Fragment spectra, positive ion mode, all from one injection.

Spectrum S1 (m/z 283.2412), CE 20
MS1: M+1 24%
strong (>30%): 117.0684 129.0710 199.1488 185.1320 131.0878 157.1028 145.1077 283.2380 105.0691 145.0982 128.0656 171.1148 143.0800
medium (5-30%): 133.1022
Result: Ion formula C21H31+; adduct and structure open. This ion alone may not settle the call. Much of the strong signal is not assigned to this ion. Retention 2.3 min.

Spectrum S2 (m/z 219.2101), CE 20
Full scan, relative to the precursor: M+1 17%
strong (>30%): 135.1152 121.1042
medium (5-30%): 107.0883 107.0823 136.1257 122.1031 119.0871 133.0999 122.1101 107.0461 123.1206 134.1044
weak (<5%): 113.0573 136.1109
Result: Best ion formula, uncertain: C16H27+. Much of the strong signal is not assigned to this ion. Retention 2.2 min.

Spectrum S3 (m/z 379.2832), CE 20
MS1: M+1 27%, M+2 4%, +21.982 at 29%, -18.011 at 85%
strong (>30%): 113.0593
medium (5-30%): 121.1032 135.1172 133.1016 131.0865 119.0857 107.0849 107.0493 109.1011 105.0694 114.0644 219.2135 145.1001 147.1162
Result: Best ion formula, uncertain: C23H39O4+. A better scan would help confirm this. Confidence 0.79. Retention 2.3 min.

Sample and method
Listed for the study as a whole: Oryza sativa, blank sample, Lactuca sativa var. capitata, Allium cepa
Instrument: Waters Xevo G2 Q-Tof
This injection: organism: Persea americana; tissue: seed
Data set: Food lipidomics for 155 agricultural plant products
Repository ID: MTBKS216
